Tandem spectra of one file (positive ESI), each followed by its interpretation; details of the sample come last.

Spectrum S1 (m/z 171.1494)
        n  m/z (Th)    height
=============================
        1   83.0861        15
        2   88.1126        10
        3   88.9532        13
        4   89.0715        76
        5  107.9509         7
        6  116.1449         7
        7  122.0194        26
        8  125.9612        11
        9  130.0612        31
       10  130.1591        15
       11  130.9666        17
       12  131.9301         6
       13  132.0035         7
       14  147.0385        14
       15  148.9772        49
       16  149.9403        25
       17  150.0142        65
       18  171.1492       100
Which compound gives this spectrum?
Ion formula C9H19N2O+; adduct and structure open. A better scan would help confirm this. Some main peaks are unassigned, so the spectrum may be mixed. tR 4.8 min.

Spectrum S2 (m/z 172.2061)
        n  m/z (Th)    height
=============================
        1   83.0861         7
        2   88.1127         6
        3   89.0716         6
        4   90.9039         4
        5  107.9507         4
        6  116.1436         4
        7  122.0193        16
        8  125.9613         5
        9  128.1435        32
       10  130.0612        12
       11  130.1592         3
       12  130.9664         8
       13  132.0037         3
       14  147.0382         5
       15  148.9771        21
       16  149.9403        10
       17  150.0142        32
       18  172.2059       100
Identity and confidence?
Tentative composition C11H26N+. tR 4.9 min.

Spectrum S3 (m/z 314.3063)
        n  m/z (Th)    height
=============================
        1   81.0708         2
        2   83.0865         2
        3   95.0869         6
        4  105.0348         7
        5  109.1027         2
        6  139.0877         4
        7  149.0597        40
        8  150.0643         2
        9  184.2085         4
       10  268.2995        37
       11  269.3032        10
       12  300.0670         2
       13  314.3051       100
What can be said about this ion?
Tentative composition C19H40NO2+. tR 4.8 min.

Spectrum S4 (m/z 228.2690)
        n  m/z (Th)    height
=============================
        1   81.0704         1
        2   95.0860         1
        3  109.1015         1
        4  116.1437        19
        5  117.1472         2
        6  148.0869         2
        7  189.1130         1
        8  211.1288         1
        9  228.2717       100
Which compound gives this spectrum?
Low-mass fragments fit 116.1437 C7H18N+. Tentative formulas, best first: C15H34N+ 0.59. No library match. tR 4.9 min.

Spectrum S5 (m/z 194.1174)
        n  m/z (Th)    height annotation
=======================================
        1   95.0496        69 C6H7O+ loss of C5H9NO
        2  121.0286         6 C7H5O2+ loss of C4H11N
        3  123.0806        10 C8H11O+ loss of C3H5NO
        4  135.0441        35 C8H7O2+ loss of C3H9N
        5  149.0597        22 C9H9O2+ loss of C2H7N
        6  167.0702       100
        7  168.0735         5
        8  194.1175        70 precursor
Which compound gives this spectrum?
Ion formula C11H16NO2+; adduct and structure open. (p = 0.92). tR 4.9 min.

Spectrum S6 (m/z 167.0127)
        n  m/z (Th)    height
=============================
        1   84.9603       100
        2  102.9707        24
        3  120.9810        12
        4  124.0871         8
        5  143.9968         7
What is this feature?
Likely inorganic or metal-containing ion. (p = 0.80). tR 4.8 min.

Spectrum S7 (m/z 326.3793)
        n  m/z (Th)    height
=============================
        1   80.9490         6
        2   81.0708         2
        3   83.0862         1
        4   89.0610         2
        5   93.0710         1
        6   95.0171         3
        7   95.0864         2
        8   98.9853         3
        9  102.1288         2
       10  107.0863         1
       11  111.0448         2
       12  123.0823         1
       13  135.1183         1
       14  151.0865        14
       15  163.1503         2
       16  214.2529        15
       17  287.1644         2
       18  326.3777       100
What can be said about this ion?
Tentative composition C22H48N+. This spectrum alone may not be enough to confirm it. tR 4.9 min.

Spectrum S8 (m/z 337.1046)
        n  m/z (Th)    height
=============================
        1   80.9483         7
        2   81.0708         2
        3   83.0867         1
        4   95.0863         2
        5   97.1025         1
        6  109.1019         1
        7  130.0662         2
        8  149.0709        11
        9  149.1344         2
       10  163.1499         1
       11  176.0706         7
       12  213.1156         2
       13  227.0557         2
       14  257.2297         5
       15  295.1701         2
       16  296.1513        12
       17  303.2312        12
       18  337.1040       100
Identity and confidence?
Tentative composition C18H18NaO5+. This spectrum alone may not be enough to confirm it. tR 4.9 min.

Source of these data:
Acquired on: Q Exactive
Study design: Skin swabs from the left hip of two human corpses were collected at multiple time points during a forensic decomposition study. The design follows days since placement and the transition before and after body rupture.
Sample: run type: blank
Title: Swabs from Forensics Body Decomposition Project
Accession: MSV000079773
